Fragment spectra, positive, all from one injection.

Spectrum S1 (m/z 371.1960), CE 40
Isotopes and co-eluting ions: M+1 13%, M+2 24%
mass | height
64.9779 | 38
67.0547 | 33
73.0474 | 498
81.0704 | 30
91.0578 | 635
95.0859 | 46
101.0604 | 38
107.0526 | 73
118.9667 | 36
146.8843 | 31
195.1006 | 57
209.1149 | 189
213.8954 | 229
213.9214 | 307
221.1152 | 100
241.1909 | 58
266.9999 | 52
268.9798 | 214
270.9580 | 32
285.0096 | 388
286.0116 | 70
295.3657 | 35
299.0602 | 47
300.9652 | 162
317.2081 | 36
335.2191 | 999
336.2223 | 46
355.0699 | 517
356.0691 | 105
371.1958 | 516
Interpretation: Likely siloxane background ion. Confidence 0.95. Eluted at 7.4 min.

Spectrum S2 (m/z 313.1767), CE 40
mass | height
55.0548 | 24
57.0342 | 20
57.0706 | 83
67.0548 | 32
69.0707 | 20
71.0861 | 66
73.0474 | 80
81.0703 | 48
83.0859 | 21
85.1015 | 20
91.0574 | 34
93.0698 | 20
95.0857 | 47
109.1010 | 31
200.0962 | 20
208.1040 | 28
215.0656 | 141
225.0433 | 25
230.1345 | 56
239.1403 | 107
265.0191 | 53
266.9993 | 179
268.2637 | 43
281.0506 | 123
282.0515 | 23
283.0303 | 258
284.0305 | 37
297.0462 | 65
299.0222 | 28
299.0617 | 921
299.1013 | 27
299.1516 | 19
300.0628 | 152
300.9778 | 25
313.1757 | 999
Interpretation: Low-mass fragments fit 95.0857 C7H11+, 81.0703 C6H9+, 71.0861 C5H11+, 57.0706 C4H9+. Formula: undetermined. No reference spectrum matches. The spectrum may be mixed. Eluted at 7.4 min.

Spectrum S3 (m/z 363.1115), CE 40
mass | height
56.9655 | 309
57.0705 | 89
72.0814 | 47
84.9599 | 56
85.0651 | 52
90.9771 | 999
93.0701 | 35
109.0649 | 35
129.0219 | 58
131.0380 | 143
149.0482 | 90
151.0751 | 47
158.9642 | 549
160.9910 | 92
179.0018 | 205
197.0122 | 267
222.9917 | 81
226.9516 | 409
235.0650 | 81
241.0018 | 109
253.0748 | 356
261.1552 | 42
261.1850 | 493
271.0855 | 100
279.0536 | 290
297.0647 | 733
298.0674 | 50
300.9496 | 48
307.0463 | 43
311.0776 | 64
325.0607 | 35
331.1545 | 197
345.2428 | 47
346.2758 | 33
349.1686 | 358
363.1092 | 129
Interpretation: Low-mass fragments fit 85.0651 C5H9O+, 57.0705 C4H9+. Formula: undetermined. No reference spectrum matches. The spectrum may be mixed. Eluted at 7.5 min.

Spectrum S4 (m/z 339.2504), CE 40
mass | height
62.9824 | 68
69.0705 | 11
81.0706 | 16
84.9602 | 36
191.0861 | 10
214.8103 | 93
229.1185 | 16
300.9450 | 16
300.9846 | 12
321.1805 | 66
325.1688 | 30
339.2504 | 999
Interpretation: Tentative composition C18H36NaO4+. The spectrum may be mixed. Eluted at 7.5 min.

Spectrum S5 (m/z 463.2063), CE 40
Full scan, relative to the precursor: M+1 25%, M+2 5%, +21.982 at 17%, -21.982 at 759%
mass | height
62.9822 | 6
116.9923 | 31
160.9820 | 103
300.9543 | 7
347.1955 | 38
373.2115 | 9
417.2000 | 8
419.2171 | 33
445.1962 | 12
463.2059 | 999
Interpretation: Mass differences fit H2O to 445.1962, CO2 to 419.2171. Formula: undetermined. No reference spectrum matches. Eluted at 7.5 min.

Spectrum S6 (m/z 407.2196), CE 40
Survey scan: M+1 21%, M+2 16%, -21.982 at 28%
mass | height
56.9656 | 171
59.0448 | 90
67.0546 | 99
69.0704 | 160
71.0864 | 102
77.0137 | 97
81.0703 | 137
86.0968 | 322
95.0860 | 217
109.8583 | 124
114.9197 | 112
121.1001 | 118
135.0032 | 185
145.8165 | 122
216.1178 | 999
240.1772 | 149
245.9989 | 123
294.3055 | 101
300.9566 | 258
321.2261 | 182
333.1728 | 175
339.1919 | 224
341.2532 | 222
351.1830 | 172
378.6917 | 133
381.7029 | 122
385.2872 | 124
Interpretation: Low-mass fragments fit 95.0860 C7H11+, 86.0968 C5H12N+, 81.0703 C6H9+, 71.0864 C5H11+, 69.0704 C5H9+, 67.0546 C5H7+. Formula: undetermined. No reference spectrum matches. Eluted at 7.4 min.

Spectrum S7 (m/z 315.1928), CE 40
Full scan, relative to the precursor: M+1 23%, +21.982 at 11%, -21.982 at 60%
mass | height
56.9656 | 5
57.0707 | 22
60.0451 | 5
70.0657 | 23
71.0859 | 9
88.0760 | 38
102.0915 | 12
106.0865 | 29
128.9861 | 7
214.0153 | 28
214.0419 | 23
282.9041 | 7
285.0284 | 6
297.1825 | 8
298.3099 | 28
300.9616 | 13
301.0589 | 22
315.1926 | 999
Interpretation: Mass differences fit H2O to 297.1825. Low-mass fragments fit 106.0865 C4H12NO2+, 102.0915 C5H12NO+, 88.0760 C4H10NO+, 71.0859 C5H11+, 70.0657 C4H8N+, 60.0451 C2H6NO+, 57.0707 C4H9+. Formula: undetermined. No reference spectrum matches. Eluted at 7.5 min.

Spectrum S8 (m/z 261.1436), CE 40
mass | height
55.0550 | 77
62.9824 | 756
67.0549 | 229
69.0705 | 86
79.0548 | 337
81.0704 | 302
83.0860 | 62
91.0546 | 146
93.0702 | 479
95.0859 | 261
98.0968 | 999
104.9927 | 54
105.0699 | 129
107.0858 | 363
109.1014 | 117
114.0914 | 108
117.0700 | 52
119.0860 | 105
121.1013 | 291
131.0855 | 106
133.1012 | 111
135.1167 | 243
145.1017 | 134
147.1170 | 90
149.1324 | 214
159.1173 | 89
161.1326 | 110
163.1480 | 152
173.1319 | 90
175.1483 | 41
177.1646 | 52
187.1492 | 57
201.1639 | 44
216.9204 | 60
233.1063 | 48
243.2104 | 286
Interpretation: Low-mass fragments fit 161.1326 C12H17+, 159.1173 C12H15+, 149.1324 C11H17+, 147.1170 C11H15+, 145.1017 C11H13+, 135.1167 C10H15+, 133.1012 C10H13+, 131.0855 C10H11+, 121.1013 C9H13+, 119.0860 C9H11+, 117.0700 C9H9+, 109.1014 C8H13+, 107.0858 C8H11+, 105.0699 C8H9+, 98.0968 C6H12N+, 95.0859 C7H11+, 93.0702 C7H9+, 91.0546 C7H7+, 83.0860 C6H11+, 81.0704 C6H9+, 79.0548 C6H7+, 69.0705 C5H9+, 67.0549 C5H7+, 55.0550 C4H7+. Formula: undetermined. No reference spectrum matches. The spectrum may be mixed. Eluted at 7.4 min.

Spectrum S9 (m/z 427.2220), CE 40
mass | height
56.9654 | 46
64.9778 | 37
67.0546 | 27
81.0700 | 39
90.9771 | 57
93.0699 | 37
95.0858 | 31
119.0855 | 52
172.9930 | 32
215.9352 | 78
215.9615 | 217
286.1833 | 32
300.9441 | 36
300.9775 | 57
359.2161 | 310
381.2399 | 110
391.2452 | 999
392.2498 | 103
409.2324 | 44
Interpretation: Mass differences fit HCl to 391.2452. Low-mass fragments fit 119.0855 C9H11+. Formula: undetermined. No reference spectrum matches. The spectrum may be mixed. Eluted at 7.4 min.

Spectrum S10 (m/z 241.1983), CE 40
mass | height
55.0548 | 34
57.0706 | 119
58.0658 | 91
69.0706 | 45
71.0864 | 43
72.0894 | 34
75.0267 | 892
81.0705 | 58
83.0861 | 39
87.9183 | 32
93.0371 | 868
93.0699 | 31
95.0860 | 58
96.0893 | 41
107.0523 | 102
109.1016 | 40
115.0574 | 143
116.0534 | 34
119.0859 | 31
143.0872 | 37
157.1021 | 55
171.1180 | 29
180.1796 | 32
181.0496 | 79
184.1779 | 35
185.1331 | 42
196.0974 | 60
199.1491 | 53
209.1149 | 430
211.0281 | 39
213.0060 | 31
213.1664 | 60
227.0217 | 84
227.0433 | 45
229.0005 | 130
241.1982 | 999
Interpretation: Low-mass fragments fit 95.0860 C7H11+, 81.0705 C6H9+, 69.0706 C5H9+, 57.0706 C4H9+. Formula: undetermined. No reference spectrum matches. The spectrum may be mixed. Eluted at 7.4 min.

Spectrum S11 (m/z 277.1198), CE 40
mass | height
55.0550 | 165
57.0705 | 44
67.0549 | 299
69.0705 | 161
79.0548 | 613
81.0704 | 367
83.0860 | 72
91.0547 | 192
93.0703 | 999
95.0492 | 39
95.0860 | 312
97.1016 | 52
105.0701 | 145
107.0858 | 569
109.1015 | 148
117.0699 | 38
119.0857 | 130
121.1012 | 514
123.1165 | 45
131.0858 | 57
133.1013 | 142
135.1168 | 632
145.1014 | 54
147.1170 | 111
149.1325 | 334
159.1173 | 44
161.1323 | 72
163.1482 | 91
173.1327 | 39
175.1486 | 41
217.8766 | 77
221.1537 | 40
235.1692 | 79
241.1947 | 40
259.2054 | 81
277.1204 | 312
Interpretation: Tentative composition C14H17N2O4+. Confidence 0.55. The spectrum may be mixed. Eluted at 7.5 min.
Annotated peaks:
  55.0550 C4H7+
  57.0705 C4H9+
  67.0549 C5H7+
  69.0705 C5H9+
  79.0548 C6H7+ (loss of C8H10N2O4)
  81.0704 C6H9+ (loss of C8H8N2O4)
  83.0860 C6H11+ (loss of C8H6N2O4)
  91.0547 C7H7+ (loss of C7H10N2O4)
  93.0703 C7H9+ (loss of C7H8N2O4)
  95.0860 C7H11+ (loss of C7H6N2O4)
  97.1016 C7H13+ (loss of C7H4N2O4)
  105.0701 C8H9+ (loss of C6H8N2O4)
  107.0858 C8H11+ (loss of C6H6N2O4)
  109.1015 C8H13+ (loss of C6H4N2O4)
  119.0857 C9H11+ (loss of C5H6N2O4)
  121.1012 C9H13+ (loss of C5H4N2O4)
  131.0858 C10H11+ (loss of C4H6N2O4)
  133.1013 C10H13+ (loss of C4H4N2O4)
  135.1168 C10H15+ (loss of C4H2N2O4)
  145.1014 C11H13+ (loss of C3H4N2O4)
  147.1170 C11H15+ (loss of C3H2N2O4)
  149.1325 C11H17+ (loss of C3N2O4)
  159.1173 C12H15+ (loss of C2H2N2O4)
  161.1323 C12H17+ (loss of C2N2O4)
  277.1204 C14H17N2O4+ (precursor)

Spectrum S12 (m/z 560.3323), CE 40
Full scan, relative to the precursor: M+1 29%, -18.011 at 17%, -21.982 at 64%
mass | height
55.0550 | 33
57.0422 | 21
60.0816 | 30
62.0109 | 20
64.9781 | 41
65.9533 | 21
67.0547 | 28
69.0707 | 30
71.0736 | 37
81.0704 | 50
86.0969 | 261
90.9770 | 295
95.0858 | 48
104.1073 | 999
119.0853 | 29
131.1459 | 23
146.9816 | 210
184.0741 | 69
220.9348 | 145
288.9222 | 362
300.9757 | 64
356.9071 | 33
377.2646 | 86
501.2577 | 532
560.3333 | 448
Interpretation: A weak lead: LPC 18:1;O, C26H52NO8P, [M+Na]+. Confidence 0.61. Eluted at 7.5 min.
Annotated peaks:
  81.0704 C6H9+
  86.0969 C5H12N+
  95.0858 C7H11+
  104.1073 C5H14NO+
  146.9816 C2H5NaO4P+
  501.2577 C23H43NaO8P+ (loss of C3H9N)
  560.3333 C26H52NNaO8P+ (precursor)

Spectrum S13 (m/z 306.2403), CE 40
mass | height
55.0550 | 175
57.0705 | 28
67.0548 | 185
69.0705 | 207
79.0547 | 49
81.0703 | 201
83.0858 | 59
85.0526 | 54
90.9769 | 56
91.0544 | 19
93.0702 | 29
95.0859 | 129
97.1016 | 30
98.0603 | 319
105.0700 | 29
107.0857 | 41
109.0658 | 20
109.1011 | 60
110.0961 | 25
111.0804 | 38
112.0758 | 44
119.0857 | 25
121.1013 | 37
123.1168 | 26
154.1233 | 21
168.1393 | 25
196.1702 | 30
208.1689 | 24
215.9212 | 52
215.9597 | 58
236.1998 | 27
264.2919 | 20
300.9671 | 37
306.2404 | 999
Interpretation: Low-mass fragments fit 168.1393 C10H18NO+, 154.1233 C9H16NO+, 123.1168 C9H15+, 110.0961 C7H12N+, 109.1011 C8H13+, 105.0700 C8H9+, 98.0603 C5H8NO+, 97.1016 C7H13+, 95.0859 C7H11+, 93.0702 C7H9+, 91.0544 C7H7+, 83.0858 C6H11+, 81.0703 C6H9+, 79.0547 C6H7+, 69.0705 C5H9+, 67.0548 C5H7+, 57.0705 C4H9+, 55.0550 C4H7+. Formula: undetermined. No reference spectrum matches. The spectrum may be mixed. Eluted at 7.4 min.

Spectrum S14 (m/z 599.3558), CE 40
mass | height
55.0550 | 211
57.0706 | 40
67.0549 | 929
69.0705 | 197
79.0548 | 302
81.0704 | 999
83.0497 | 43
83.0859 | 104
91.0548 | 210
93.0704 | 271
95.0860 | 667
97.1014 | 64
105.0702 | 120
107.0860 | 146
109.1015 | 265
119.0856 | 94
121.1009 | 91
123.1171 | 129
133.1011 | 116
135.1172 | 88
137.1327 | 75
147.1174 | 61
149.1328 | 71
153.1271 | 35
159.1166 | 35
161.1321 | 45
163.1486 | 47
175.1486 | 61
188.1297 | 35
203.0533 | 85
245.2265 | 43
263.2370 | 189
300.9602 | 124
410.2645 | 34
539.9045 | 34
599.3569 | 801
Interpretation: Low-mass fragments fit 149.1328 C11H17+, 147.1174 C11H15+, 137.1327 C10H17+, 135.1172 C10H15+, 133.1011 C10H13+, 123.1171 C9H15+, 121.1009 C9H13+, 119.0856 C9H11+, 109.1015 C8H13+, 107.0860 C8H11+, 105.0702 C8H9+, 97.1014 C7H13+, 95.0860 C7H11+, 93.0704 C7H9+, 91.0548 C7H7+, 83.0859 C6H11+, 81.0704 C6H9+, 79.0548 C6H7+, 69.0705 C5H9+, 67.0549 C5H7+, 55.0550 C4H7+. Ranked ion formulas (unconfirmed): C33H52NaO8+ (score 0.34, explains 96%); C35H51O8+ (score 0.17, explains 93%). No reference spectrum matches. The spectrum may be mixed. Eluted at 7.4 min.

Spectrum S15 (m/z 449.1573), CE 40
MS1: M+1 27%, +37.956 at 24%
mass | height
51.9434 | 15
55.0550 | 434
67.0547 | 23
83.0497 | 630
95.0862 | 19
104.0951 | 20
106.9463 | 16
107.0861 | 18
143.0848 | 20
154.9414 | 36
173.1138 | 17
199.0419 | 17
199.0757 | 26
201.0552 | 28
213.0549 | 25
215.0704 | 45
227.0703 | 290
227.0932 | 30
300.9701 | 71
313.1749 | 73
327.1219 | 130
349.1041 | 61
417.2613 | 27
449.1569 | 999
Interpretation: [M+Na]+ of C24H26O7; a weak lead is Calipteryxin, CC=C(C)C(=O)OC1C(OC(=O)C=C(C)C)c2c(ccc3ccc(=O)oc23)OC1(C)C or something close to it. Likely class: Coumarins and derivatives. Confidence 0.52. Eluted at 7.4 min.
Candidates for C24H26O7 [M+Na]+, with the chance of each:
  CC=C(C)C(=O)OC1c2c(ccc3ccc(=O)oc23)OC(C)(C)C1OC(=O)C(C)=CC: 0.17
  CC(C)=CC(=O)OC1c2c(ccc3ccc(=O)oc23)OC(C)(C)C1OC(=O)C=C(C)C: 0.13
  Calipteryxin, CC=C(C)C(=O)OC1C(OC(=O)C=C(C)C)c2c(ccc3ccc(=O)oc23)OC1(C)C: 0.10
  Decursidin, CC(C)=CC(=O)OC1c2cc3ccc(=O)oc3cc2OC(C)(C)C1OC(=O)C=C(C)C: 0.04
  CCC=CC(=O)OC1c2c(ccc3ccc(=O)oc23)OC(C)(C)C1OC(=O)C=CCC: 0.04
  not listed: 0.52
Annotated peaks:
  55.0550 C4H7+
  83.0497 C5H7O+
  199.0757 C13H11O2+
  201.0552 C12H9O3+
  215.0704 C13H11O3+
  227.0703 C14H11O3+
  327.1219 C17H20NaO5+ (loss of C7H6O2)
  349.1041 C19H18NaO5+ (loss of C5H8O2)
  449.1569 C24H26NaO7+ (precursor)

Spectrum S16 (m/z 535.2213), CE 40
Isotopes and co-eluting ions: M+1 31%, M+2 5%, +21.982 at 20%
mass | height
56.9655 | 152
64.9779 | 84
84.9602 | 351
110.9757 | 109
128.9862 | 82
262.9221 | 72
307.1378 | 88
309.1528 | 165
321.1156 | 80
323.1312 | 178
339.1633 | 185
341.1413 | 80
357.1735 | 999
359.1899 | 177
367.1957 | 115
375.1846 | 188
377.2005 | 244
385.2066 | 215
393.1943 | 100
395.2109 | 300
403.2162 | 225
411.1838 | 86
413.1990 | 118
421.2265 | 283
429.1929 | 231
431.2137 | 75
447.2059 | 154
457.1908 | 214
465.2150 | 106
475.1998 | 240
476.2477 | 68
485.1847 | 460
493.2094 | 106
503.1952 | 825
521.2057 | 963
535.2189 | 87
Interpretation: Mass differences fit CH4O to 503.1952, C2H4O2 to 475.1998, C6H8O6 to 359.1899. Ranked ion formulas (unconfirmed): C24H39O11S+ (score 0.68, explains 91%). Top candidate: [M+H]+ of C24H38O11S. Under C24H39O11S+: assigned ions: 521.2057 C23H37O11S+, 503.1952 C23H35O10S+, 493.2094 C22H37O10S+, 485.1847 C23H33O9S+, 475.1998 C22H35O9S+, 457.1908 C22H33O8S+, 447.2059 C21H35O8S+, 429.1929 C24H29O7+, 421.2265 C20H37O7S+, 413.1990 C21H33O6S+, 411.1838 C21H31O6S+, 403.2162 C20H35O6S+, 395.2109 C18H35O7S+, 393.1943 C18H33O7S+, 377.2005 C18H33O6S+, 375.1846 C18H31O6S+, 359.1899 C18H31O5S+, 357.1735 C18H29O5S+, 341.1413 C17H25O5S+, 339.1633 C18H27O4S+, 323.1312 C17H23O4S+, 309.1528 C17H25O3S+, 307.1378 C17H23O3S+, 128.9862 CH5O5S+, 110.9757 CH3O4S+. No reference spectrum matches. Eluted at 7.5 min.

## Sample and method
Sample origin: Triticum aestivum
MS platform: Thermo Q Exactive HF-X Orbitrap
Method: positive polarity, C18
Extract: 80% methanol
Material: grain
Strain: Zhoumai 22
This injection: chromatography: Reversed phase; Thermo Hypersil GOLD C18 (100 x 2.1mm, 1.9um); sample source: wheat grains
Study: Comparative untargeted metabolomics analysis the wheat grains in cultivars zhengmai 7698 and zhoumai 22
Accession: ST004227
